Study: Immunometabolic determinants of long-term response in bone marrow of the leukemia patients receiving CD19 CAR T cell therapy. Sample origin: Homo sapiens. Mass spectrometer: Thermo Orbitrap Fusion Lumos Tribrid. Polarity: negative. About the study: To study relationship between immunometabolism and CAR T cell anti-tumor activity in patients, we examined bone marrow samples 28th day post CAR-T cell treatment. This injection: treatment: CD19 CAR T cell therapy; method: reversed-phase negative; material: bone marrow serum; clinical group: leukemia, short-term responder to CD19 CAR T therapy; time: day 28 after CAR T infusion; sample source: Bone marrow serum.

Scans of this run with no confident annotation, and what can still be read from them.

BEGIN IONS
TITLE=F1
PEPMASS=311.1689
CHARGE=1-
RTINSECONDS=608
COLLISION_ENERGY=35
59.0134 26
68.9954 34
79.9569 74
82.9606 36
92.9953 41
112.9852 36
116.9955 25
130.9920 31
183.0113 903 C8H7O3S-
184.0192 587 C8H8O3S-•
202.9915 31
204.9882 30
250.9927 36
311.1677 999 precursor
END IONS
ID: Ion C17H27O3S-, likely [M-H]- of C17H28O3S; structure open. Likely class: Benzene and substituted derivatives. Confidence 0.97.
Candidates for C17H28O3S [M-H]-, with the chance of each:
  4-undecan-2-ylbenzenesulfonic acid, CCCCCCCCCC(C)c1ccc(S(=O)(=O)O)cc1 (0.19)
  not listed (0.81)

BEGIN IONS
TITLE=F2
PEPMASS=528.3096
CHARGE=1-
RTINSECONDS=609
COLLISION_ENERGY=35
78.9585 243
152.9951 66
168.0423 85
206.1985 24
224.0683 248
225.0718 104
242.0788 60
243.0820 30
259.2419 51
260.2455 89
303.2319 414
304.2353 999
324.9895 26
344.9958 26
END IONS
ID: Composition C27H47NO7P-; not identified further.

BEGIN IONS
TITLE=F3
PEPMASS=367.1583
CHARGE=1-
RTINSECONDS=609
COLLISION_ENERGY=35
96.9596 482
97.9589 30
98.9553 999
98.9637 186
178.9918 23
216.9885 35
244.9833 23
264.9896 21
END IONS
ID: Ion formula probably C19H27O5S-. This scan alone may not settle the call. Some main peaks are unassigned, so the spectrum may be mixed.

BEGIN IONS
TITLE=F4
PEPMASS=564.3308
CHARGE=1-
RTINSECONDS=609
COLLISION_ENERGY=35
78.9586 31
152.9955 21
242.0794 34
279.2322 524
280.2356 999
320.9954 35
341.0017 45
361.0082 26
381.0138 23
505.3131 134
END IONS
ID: Composition C27H51NO9P-; not identified further. Some main peaks are unassigned, so the spectrum may be mixed.

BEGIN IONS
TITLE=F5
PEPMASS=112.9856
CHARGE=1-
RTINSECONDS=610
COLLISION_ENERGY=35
44.9977 463
68.9953 999 CF3- (loss of CO2)
END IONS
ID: Likely Trifluoroacetic acid, O=C(O)C(F)(F)F (C2HF3O2, [M-H]-). Likely class: Carboxylic acids and derivatives. Confidence 0.81.
Candidates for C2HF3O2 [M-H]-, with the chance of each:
  Trifluoroacetic acid, O=C(O)C(F)(F)F (0.81)
  not listed (0.19)

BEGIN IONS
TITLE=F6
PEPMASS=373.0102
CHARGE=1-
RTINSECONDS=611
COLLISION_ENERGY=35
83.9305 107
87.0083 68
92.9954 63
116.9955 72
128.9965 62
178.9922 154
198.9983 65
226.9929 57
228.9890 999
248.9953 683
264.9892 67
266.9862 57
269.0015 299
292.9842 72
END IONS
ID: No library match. Formula candidates: C16H9ClF3O5- (score 0.19, explains 80%).

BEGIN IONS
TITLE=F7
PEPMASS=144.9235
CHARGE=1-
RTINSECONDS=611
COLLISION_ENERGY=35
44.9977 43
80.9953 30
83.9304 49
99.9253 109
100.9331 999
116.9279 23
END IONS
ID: Reads as inorganic or metal-containing ion. Confidence 0.80.

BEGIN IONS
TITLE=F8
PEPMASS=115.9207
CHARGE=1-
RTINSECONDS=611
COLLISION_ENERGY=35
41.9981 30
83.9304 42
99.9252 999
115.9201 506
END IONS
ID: Reads as inorganic or metal-containing ion. This scan alone may not settle the call. Confidence 0.78.
